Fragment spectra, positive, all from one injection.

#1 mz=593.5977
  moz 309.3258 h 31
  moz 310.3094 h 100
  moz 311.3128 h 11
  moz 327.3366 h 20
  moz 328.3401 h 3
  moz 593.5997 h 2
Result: Likely CCCCCCCCCCCCCCCCCC(=O)NCCNC(=O)CCCCCCCCCCCCCCCCC or a close isomer (C38H76N2O2, [M+H]+). Class: Fatty Acyls. Observed at 9.7 min.
Chance of each structure for C38H76N2O2 [M+H]+: CCCCCCCCCCCCCCCCCC(=O)NCCNC(=O)CCCCCCCCCCCCCCCCC (0.75); none of these (0.25)
Fragment ions: 309.3258: C20H41N2+; 310.3094: C20H40NO+; 327.3366: C20H43N2O+; 593.5997: C38H77N2O2+ precursor

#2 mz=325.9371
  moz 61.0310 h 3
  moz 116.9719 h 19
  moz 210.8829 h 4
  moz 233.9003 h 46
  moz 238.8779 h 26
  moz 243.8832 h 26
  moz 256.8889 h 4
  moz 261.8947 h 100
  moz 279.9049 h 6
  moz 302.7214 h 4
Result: Likely inorganic or metal-containing ion. Observed at 9.5 min.

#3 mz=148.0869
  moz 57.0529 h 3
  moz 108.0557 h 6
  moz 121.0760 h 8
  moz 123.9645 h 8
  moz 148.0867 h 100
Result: Ion C8H10N3+, likely [M+H]+ of C8H9N3; structure open. Observed at 9.5 min.
Chance of each structure for C8H9N3 [M+H]+: 3,8a-dihydroquinazolin-8-amine, NC1=CC=CC2=CNC=NC12 (0.12); 7-methylidene-6,8-dihydro-5H-pyrido[2,3-d]pyrimidine, C=C1CCc2cncnc2N1 (0.11); 7,8-dihydro-2,6-naphthyridin-3-amine, Nc1cc2c(cn1)CCN=C2 (0.07); 6-methylidene-7,8-dihydro-5H-pyrido[2,3-b]pyrazine, C=C1CCc2nccnc2N1 (0.07); none of these (0.63)
Fragment ions: 108.0557: C5H6N3+ (C3H4 lost); 121.0760: C7H9N2+ (HCN lost); 148.0867: C8H10N3+ precursor

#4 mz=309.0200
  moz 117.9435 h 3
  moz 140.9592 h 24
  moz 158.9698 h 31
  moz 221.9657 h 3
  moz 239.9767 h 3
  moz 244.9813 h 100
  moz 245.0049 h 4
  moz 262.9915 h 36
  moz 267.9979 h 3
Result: Likely inorganic or metal-containing ion. Observed at 9.7 min.

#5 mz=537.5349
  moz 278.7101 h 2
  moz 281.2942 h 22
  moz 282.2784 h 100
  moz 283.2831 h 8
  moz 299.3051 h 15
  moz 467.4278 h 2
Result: Tentatively N-[2-(hexadecanoylamino)ethyl]hexadecanamide, CCCCCCCCCCCCCCCC(=O)NCCNC(=O)CCCCCCCCCCCCCCC or a related isomer (C34H68N2O2, [M+H]+). Class: Fatty Acyls. Observed at 9.6 min.
Chance of each structure for C34H68N2O2 [M+H]+: N-[2-(hexadecanoylamino)ethyl]hexadecanamide, CCCCCCCCCCCCCCCC(=O)NCCNC(=O)CCCCCCCCCCCCCCC (0.68); none of these (0.32)
Fragment ions: 281.2942: C18H37N2+; 282.2784: C18H36NO+; 299.3051: C18H39N2O+

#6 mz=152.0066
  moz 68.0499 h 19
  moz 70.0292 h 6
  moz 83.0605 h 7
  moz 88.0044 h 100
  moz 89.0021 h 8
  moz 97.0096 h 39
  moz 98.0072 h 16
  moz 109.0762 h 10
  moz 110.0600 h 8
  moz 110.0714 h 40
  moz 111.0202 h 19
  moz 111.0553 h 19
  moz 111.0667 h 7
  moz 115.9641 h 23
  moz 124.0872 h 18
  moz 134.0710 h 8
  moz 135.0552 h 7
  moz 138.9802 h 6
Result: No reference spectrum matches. No formula scored well. Observed at 9.4 min.

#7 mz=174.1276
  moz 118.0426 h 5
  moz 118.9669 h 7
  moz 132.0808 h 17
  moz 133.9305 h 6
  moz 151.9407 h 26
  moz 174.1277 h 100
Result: Ion C12H16N+, likely [M+H]+ of C12H15N; structure open. Observed at 9.5 min.

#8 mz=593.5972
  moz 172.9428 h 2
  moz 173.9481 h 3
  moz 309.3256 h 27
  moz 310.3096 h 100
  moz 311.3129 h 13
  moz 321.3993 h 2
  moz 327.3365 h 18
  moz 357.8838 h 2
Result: Likely CCCCCCCCCCCCCCCCCC(=O)NCCNC(=O)CCCCCCCCCCCCCCCCC or a close isomer (C38H76N2O2, [M+H]+). Class: Fatty Acyls. Observed at 10.0 min.
Chance of each structure for C38H76N2O2 [M+H]+: CCCCCCCCCCCCCCCCCC(=O)NCCNC(=O)CCCCCCCCCCCCCCCCC (0.75); none of these (0.25)
Fragment ions: 309.3256: C20H41N2+; 310.3096: C20H40NO+; 327.3365: C20H43N2O+

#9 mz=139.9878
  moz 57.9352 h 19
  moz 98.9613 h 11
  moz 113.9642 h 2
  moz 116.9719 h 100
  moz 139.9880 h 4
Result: Likely inorganic or metal-containing ion. Observed at 9.9 min.

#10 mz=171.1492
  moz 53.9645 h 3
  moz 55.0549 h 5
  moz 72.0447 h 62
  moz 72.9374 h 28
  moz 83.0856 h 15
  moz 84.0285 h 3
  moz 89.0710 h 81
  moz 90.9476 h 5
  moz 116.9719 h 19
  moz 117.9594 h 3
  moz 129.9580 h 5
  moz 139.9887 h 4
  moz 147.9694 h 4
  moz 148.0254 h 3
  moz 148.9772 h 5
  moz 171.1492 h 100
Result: Tentatively 3-Cyclohexyl-1,1-dimethylurea, CN(C)C(=O)NC1CCCCC1 (C9H18N2O, [M+H]+). Observed at 9.5 min.
Chance of each structure for C9H18N2O [M+H]+: 3-Cyclohexyl-1,1-dimethylurea, CN(C)C(=O)NC1CCCCC1 (0.59); none of these (0.41)
Fragment ions: 55.0549: C4H7+ (C5H12N2O lost); 72.0447: C3H6NO+ (C6H13N lost); 83.0856: C6H11+ (C3H8N2O lost); 89.0710: C3H9N2O+ (C6H10 lost); 171.1492: C9H19N2O+ precursor

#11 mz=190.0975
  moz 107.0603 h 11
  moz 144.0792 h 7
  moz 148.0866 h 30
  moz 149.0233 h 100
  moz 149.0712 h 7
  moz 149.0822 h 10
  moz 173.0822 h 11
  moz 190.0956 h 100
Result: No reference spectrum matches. No formula scored well. Neutral losses: C2H2O to 148.0866. By mass alone: 149.0822 C7H9N4+, 148.0866 C8H10N3+, 107.0603 C6H7N2+. Observed at 9.4 min.

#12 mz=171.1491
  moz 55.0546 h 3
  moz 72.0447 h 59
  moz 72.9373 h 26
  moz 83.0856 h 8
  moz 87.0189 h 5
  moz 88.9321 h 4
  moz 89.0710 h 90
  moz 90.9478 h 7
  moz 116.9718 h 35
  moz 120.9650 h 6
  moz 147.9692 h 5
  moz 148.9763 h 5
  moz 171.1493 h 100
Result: Tentatively 3-Cyclohexyl-1,1-dimethylurea, CN(C)C(=O)NC1CCCCC1 (C9H18N2O, [M+H]+). Observed at 9.7 min.
Chance of each structure for C9H18N2O [M+H]+: 3-Cyclohexyl-1,1-dimethylurea, CN(C)C(=O)NC1CCCCC1 (0.59); none of these (0.41)
Fragment ions: 72.0447: C3H6NO+ (C6H13N lost); 83.0856: C6H11+ (C3H8N2O lost); 89.0710: C3H9N2O+ (C6H10 lost); 171.1493: C9H19N2O+ precursor

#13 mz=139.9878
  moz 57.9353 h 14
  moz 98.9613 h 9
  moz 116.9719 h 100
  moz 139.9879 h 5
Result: Likely inorganic or metal-containing ion. Observed at 9.7 min.

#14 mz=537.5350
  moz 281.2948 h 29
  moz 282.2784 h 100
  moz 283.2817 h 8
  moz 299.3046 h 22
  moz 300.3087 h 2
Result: Tentatively N-[2-(hexadecanoylamino)ethyl]hexadecanamide, CCCCCCCCCCCCCCCC(=O)NCCNC(=O)CCCCCCCCCCCCCCC or a related isomer (C34H68N2O2, [M+H]+). Class: Fatty Acyls. Observed at 9.5 min.
Chance of each structure for C34H68N2O2 [M+H]+: N-[2-(hexadecanoylamino)ethyl]hexadecanamide, CCCCCCCCCCCCCCCC(=O)NCCNC(=O)CCCCCCCCCCCCCCC (0.68); none of these (0.32)
Fragment ions: 281.2948: C18H37N2+; 282.2784: C18H36NO+

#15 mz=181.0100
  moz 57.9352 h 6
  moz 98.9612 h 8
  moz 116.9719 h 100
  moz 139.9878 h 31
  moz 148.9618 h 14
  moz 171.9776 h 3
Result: Likely inorganic or metal-containing ion. Observed at 9.7 min.

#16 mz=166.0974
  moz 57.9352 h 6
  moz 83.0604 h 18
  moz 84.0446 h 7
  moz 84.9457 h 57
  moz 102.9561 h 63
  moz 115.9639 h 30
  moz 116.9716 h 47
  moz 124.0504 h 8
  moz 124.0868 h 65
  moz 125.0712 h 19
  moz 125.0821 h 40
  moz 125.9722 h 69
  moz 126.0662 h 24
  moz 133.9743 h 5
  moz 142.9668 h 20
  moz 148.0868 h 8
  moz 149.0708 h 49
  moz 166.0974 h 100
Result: Ion C8H12N3O+, likely [M+H]+ of C8H11N3O; structure open. Observed at 9.6 min.

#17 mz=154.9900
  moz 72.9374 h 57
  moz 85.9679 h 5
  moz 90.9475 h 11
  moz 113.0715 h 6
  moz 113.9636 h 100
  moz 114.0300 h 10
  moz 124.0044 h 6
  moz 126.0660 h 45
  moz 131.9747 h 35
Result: Likely inorganic or metal-containing ion. Observed at 9.4 min.

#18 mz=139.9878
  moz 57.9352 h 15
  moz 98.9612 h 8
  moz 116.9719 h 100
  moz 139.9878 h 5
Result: Likely inorganic or metal-containing ion. Observed at 9.6 min.

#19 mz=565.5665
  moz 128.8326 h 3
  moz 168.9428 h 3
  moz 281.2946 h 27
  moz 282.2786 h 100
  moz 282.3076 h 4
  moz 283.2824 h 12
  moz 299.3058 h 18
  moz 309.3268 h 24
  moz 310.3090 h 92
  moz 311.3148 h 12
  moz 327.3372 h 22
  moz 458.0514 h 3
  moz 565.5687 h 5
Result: Likely N-[2-(hexadecanoylamino)ethyl]octadecanamide, CCCCCCCCCCCCCCCCCC(=O)NCCNC(=O)CCCCCCCCCCCCCCC or a close isomer (C36H72N2O2, [M+H]+). Class: Fatty Acyls. Observed at 9.8 min.
Chance of each structure for C36H72N2O2 [M+H]+: N-[2-(hexadecanoylamino)ethyl]octadecanamide, CCCCCCCCCCCCCCCCCC(=O)NCCNC(=O)CCCCCCCCCCCCCCC (0.73); none of these (0.27)
Fragment ions: 281.2946: C18H37N2+; 282.2786: C18H36NO+; 299.3058: C18H39N2O+; 309.3268: C20H41N2+; 327.3372: C20H43N2O+; 565.5687: C36H73N2O2+ precursor

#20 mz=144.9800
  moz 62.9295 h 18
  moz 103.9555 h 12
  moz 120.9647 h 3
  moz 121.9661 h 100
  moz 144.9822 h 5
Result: Likely inorganic or metal-containing ion. A better scan would help confirm this. Observed at 9.6 min.

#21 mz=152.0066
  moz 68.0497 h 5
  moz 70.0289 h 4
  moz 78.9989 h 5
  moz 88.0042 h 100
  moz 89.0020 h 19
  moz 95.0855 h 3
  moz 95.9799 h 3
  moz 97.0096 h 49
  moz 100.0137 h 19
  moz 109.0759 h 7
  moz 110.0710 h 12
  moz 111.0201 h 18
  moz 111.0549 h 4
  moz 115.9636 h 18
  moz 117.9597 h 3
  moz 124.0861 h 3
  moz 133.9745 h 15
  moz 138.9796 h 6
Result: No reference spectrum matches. No formula scored well. Observed at 9.6 min.

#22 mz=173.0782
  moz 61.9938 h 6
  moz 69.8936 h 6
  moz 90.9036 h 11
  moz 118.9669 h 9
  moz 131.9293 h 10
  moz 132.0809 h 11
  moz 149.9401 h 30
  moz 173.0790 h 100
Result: Likely inorganic or metal-containing ion. Observed at 9.5 min.

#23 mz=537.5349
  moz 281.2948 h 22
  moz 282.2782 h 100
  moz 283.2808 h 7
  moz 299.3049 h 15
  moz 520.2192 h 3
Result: Tentatively N-[2-(hexadecanoylamino)ethyl]hexadecanamide, CCCCCCCCCCCCCCCC(=O)NCCNC(=O)CCCCCCCCCCCCCCC or a related isomer (C34H68N2O2, [M+H]+). Class: Fatty Acyls. Observed at 10.0 min.
Chance of each structure for C34H68N2O2 [M+H]+: N-[2-(hexadecanoylamino)ethyl]hexadecanamide, CCCCCCCCCCCCCCCC(=O)NCCNC(=O)CCCCCCCCCCCCCCC (0.68); none of these (0.32)
Fragment ions: 281.2948: C18H37N2+; 282.2782: C18H36NO+; 299.3049: C18H39N2O+

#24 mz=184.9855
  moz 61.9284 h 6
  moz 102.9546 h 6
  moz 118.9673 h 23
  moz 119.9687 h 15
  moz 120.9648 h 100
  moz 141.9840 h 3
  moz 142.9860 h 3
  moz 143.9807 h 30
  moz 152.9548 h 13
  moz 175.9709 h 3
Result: Likely inorganic or metal-containing ion. Observed at 9.8 min.

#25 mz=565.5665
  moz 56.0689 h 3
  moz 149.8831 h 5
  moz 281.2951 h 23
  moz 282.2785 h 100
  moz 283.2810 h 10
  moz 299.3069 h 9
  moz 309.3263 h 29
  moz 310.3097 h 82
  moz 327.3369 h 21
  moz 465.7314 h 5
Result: Likely N-[2-(hexadecanoylamino)ethyl]octadecanamide, CCCCCCCCCCCCCCCCCC(=O)NCCNC(=O)CCCCCCCCCCCCCCC or a close isomer (C36H72N2O2, [M+H]+). Class: Fatty Acyls. Observed at 9.7 min.
Chance of each structure for C36H72N2O2 [M+H]+: N-[2-(hexadecanoylamino)ethyl]octadecanamide, CCCCCCCCCCCCCCCCCC(=O)NCCNC(=O)CCCCCCCCCCCCCCC (0.73); none of these (0.27)
Fragment ions: 281.2951: C18H37N2+; 282.2785: C18H36NO+; 309.3263: C20H41N2+; 310.3097: C20H40NO+; 327.3369: C20H43N2O+

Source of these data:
Organism or sample type: Rattus
Instrument: Q Exactive
Preparation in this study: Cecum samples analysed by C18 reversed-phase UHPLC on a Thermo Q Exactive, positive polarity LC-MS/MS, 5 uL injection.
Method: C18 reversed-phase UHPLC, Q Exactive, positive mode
Material: cecum
Study: SEED - Rat Cecum
Repository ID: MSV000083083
